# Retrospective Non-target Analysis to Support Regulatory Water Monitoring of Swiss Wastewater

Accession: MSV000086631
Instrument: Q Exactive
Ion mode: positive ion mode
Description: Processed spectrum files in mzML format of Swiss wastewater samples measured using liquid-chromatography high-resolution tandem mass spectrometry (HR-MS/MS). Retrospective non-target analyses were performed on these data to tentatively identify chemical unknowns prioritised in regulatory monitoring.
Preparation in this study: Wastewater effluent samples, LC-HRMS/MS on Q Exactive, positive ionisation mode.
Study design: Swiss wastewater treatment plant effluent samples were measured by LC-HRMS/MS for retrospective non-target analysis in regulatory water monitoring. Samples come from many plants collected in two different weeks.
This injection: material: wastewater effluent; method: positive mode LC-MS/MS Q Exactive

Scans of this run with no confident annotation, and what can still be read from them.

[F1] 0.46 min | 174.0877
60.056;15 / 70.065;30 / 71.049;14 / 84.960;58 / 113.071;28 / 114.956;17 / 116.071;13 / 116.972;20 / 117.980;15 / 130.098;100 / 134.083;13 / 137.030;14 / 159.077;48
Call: Assigned ions: 130.098 C5H12N3O+, 116.071 C5H10NO2+, 113.071 C5H9N2O+, 71.049 C4H7O+, 70.065 C4H8N+. Tentative composition C6H12N3O3+.
Structure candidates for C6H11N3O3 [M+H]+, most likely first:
2-oxoarginine, N=C(N)NCCCC(=O)C(=O)O: 0.33
other: 0.67

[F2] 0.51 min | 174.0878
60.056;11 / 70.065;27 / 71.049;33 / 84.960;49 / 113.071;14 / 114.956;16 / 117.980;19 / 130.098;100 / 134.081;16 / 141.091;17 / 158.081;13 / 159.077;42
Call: Fragments: 134.081 C5H12NO3+, 130.098 C5H12N3O+, 71.049 C4H7O+, 70.065 C4H8N+. Tentative composition C6H12N3O3+.
Structure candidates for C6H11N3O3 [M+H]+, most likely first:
2-oxoarginine, N=C(N)NCCCC(=O)C(=O)O: 0.33
other: 0.67

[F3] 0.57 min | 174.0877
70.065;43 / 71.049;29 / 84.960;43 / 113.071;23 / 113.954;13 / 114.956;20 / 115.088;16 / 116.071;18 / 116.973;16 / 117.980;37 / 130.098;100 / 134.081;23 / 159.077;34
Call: Fragment formulas: 130.098 C5H12N3O+, 70.065 C4H8N+. Tentative composition C6H12N3O3+.
Structure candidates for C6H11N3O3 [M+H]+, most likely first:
2-oxoarginine, N=C(N)NCCCC(=O)C(=O)O: 0.33
other: 0.67

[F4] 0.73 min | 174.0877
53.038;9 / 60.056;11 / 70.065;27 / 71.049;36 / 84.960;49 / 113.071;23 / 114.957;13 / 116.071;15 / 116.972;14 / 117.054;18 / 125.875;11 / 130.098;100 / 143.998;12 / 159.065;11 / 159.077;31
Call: Tentative composition C6H12N3O3+.
Structure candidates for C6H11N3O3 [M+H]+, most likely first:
2-oxoarginine, N=C(N)NCCCC(=O)C(=O)O: 0.33
other: 0.67

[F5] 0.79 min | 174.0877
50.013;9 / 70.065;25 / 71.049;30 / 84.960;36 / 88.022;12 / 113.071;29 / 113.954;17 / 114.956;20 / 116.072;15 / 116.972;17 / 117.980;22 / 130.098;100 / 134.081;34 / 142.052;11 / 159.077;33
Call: Peaks explained: 134.081 C5H12NO3+, 130.098 C5H12N3O+, 116.072 C5H10NO2+, 113.071 C5H9N2O+, 71.049 C4H7O+, 70.065 C4H8N+. Tentative composition C6H12N3O3+.
Structure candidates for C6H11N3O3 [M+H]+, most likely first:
2-oxoarginine, N=C(N)NCCCC(=O)C(=O)O: 0.33
other: 0.67

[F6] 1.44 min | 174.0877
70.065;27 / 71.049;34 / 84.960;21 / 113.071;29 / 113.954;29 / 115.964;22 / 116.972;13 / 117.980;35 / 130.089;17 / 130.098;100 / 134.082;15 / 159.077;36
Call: Fragment formulas: 130.098 C5H12N3O+, 113.071 C5H9N2O+, 71.049 C4H7O+. Tentative composition C6H12N3O3+.
Structure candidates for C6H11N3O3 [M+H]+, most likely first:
2-oxoarginine, N=C(N)NCCCC(=O)C(=O)O: 0.33
other: 0.67

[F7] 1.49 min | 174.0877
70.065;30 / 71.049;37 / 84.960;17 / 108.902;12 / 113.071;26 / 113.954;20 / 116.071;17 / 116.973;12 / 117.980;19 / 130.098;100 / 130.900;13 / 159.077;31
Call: Main product ions: 130.098 C5H12N3O+, 116.071 C5H10NO2+, 113.071 C5H9N2O+, 71.049 C4H7O+, 70.065 C4H8N+. Tentative composition C6H12N3O3+.
Structure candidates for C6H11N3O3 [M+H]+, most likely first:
2-oxoarginine, N=C(N)NCCCC(=O)C(=O)O: 0.33
other: 0.67

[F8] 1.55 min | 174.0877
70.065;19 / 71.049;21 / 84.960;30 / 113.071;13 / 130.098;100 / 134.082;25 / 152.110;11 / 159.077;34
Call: Assigned ions: 134.082 C5H12NO3+, 130.098 C5H12N3O+, 71.049 C4H7O+, 70.065 C4H8N+. Tentative composition C6H12N3O3+.
Structure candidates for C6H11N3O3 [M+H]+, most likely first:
2-oxoarginine, N=C(N)NCCCC(=O)C(=O)O: 0.33
other: 0.67

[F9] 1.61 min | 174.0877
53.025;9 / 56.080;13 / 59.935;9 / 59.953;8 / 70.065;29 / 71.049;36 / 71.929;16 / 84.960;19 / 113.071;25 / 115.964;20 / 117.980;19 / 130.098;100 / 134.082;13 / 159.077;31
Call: Tentative composition C6H12N3O3+.
Structure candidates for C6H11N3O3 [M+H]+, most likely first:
2-oxoarginine, N=C(N)NCCCC(=O)C(=O)O: 0.33
other: 0.67

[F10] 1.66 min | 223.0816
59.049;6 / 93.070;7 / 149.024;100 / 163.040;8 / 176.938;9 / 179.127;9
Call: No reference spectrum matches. No formula scored well. Fragments with one fitting formula: 59.049 C3H7O+.

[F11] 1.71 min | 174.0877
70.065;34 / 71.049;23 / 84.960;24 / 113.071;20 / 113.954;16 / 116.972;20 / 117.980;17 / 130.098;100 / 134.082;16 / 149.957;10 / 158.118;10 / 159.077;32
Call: Tentative composition C6H12N3O3+.
Structure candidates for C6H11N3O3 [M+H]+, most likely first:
2-oxoarginine, N=C(N)NCCCC(=O)C(=O)O: 0.33
other: 0.67

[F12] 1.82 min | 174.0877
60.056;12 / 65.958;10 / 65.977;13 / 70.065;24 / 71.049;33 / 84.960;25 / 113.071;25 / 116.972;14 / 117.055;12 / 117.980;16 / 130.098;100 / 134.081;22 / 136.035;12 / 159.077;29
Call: Tentative composition C6H12N3O3+.
Structure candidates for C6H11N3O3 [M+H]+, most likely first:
2-oxoarginine, N=C(N)NCCCC(=O)C(=O)O: 0.33
other: 0.67

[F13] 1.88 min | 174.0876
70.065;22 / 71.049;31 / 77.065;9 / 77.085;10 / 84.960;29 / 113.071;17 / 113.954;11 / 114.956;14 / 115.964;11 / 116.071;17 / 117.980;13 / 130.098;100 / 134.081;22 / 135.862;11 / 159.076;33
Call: Assigned ions: 134.081 C5H12NO3+, 130.098 C5H12N3O+, 116.071 C5H10NO2+, 113.071 C5H9N2O+, 71.049 C4H7O+, 70.065 C4H8N+. Tentative composition C6H12N3O3+.
Structure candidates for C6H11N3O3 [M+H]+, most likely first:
2-oxoarginine, N=C(N)NCCCC(=O)C(=O)O: 0.33
other: 0.67

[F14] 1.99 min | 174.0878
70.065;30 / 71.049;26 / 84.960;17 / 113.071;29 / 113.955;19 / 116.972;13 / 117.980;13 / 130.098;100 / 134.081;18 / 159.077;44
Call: Peaks explained: 130.098 C5H12N3O+, 113.071 C5H9N2O+, 71.049 C4H7O+, 70.065 C4H8N+. Tentative composition C6H12N3O3+.
Structure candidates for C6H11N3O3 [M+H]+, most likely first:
2-oxoarginine, N=C(N)NCCCC(=O)C(=O)O: 0.33
other: 0.67

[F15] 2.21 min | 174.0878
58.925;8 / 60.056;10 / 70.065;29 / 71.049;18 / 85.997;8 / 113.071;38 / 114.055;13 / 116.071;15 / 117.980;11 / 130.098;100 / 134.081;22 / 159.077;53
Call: Tentative composition C6H12N3O3+.
Structure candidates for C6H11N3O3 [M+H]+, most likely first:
2-oxoarginine, N=C(N)NCCCC(=O)C(=O)O: 0.33
other: 0.67
